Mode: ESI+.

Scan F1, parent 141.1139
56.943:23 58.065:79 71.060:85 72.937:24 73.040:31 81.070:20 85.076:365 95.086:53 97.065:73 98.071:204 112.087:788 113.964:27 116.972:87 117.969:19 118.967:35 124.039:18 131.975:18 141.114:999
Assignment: [M+H]+ of C6H12N4, probably Methenamine, C1N2CN3CN1CN(C2)C3. tR 4.8 min.
Candidates for C6H12N4 [M+H]+, with the chance of each: Methenamine, C1N2CN3CN1CN(C2)C3 (0.87); other (0.13)

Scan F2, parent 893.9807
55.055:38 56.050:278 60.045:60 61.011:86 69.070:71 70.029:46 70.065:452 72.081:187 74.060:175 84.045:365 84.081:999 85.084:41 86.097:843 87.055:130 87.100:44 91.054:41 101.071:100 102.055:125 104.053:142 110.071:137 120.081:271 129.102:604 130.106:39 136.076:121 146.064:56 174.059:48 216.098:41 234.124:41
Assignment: By mass alone: 129.102 C6H13N2O+, 86.097 C5H12N+, 84.081 C5H10N+. tR 4.8 min.

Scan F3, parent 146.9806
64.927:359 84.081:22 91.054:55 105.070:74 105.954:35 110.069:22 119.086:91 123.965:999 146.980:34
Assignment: Reads as inorganic or metal-containing ion. tR 4.9 min.

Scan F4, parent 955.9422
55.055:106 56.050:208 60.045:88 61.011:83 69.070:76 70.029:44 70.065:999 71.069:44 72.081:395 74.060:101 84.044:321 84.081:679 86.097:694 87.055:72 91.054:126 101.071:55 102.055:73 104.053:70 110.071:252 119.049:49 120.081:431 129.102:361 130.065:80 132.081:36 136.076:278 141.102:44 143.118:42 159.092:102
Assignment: By mass alone: 86.097 C5H12N+, 84.081 C5H10N+, 70.065 C4H8N+. tR 5.0 min.

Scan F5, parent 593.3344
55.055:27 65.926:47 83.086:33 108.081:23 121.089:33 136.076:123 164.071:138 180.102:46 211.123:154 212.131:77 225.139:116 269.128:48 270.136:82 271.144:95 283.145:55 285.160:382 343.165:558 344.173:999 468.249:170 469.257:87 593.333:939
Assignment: C33H45N4O6+; most likely C33H44N4O6 as [M+H]+. No structure assigned. tR 4.9 min.
Candidates for C33H44N4O6 [M+H]+, with the chance of each: CCC1=C(C)C(CC2=NC(=Cc3[nH]c(CC4NC(=O)C(C)C4CC)c(C)c3CCC(=O)O)C(CCC(=O)O)=C2C)NC1=O (in silico) (0.17); other (0.83)

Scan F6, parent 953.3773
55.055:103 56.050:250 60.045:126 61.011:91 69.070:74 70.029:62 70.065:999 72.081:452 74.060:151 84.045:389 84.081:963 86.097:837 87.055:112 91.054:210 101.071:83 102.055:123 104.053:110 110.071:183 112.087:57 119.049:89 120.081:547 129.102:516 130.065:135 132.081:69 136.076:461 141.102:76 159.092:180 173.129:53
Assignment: By mass alone: 86.097 C5H12N+, 84.081 C5H10N+, 70.065 C4H8N+. tR 4.9 min.

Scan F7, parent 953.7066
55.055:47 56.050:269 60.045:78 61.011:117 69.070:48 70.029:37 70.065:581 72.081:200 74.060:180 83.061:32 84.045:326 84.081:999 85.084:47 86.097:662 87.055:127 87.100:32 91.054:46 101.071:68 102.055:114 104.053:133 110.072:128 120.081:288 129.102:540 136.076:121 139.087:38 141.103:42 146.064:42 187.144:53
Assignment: By mass alone: 86.097 C5H12N+, 84.081 C5H10N+, 70.065 C4H8N+. tR 4.8 min.

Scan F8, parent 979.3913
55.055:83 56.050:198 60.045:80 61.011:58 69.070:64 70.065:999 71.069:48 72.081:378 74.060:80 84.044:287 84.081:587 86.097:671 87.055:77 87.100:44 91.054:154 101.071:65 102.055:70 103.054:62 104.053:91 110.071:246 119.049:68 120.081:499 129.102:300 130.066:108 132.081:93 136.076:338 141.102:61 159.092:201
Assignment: By mass alone: 86.097 C5H12N+, 84.081 C5H10N+, 70.065 C4H8N+. tR 5.0 min.

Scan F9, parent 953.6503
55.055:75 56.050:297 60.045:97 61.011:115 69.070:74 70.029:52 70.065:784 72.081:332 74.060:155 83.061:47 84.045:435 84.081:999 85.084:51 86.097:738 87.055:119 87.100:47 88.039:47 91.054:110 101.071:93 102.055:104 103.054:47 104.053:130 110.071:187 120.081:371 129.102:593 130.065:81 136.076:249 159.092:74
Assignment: By mass alone: 86.097 C5H12N+, 84.081 C5H10N+, 70.065 C4H8N+. tR 5.1 min.

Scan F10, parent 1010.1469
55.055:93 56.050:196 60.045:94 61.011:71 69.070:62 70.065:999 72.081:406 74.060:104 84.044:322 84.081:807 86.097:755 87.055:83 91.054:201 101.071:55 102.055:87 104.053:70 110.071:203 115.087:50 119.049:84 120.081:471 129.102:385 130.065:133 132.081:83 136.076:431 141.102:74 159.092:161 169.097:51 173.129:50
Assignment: By mass alone: 86.097 C5H12N+, 84.081 C5H10N+, 70.065 C4H8N+. tR 5.0 min.

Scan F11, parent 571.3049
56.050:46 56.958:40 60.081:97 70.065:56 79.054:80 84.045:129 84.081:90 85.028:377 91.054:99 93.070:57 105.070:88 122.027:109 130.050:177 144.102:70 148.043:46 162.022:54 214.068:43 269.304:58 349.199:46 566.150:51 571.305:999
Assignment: Ion formula probably C26H48N2NaO8S+. This ion alone may not settle the call. tR 4.8 min.

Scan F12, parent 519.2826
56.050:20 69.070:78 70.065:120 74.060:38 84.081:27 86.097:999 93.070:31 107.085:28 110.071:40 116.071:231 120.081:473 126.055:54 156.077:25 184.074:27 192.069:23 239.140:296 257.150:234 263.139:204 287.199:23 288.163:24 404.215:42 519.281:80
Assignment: C26H39N4O7+; most likely C26H38N4O7 as [M+H]+. No structure assigned. tR 4.9 min.
Candidates for C26H38N4O7 [M+H]+, with the chance of each: CCC(C)C(NC(=O)C(NC(C)=O)C(C)O)C(=O)NC(Cc1ccccc1)C(=O)N1CCCC1C(=O)O (in silico) (0.12); other (0.88)

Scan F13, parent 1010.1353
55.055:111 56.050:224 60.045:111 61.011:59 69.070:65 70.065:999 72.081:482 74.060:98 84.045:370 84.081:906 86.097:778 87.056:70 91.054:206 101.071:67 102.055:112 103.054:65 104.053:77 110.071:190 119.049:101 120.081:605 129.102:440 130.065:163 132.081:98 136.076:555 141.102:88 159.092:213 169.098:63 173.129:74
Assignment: By mass alone: 86.097 C5H12N+, 84.081 C5H10N+, 70.065 C4H8N+. tR 4.9 min.

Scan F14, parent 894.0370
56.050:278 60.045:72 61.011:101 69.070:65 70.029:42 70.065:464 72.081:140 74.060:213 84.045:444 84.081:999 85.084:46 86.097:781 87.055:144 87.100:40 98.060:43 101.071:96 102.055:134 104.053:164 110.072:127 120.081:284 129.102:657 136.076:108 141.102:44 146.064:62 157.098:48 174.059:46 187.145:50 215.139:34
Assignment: By mass alone: 129.102 C6H13N2O+, 86.097 C5H12N+, 84.081 C5H10N+. tR 4.8 min.

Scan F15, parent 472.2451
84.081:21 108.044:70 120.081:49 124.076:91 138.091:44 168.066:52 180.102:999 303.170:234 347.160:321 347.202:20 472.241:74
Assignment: By mass alone: 168.066 C8H10NO3+, 124.076 C7H10NO+, 108.044 C6H6NO+. Ranked ion formulas (unconfirmed): C25H34N3O6+, score 0.51. If right, neutral C25H33N3O6, [M+H]+. tR 4.9 min.

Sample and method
Source: Mus musculus
Instrument: Q Exactive
Study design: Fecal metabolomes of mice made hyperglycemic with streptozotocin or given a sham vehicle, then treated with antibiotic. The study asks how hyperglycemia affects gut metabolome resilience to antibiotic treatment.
Method: Q Exactive
Strain: C57BL/6J
Material: feces
Data set: Hyperglycemic Gut Antibiotic Resilience
Accession: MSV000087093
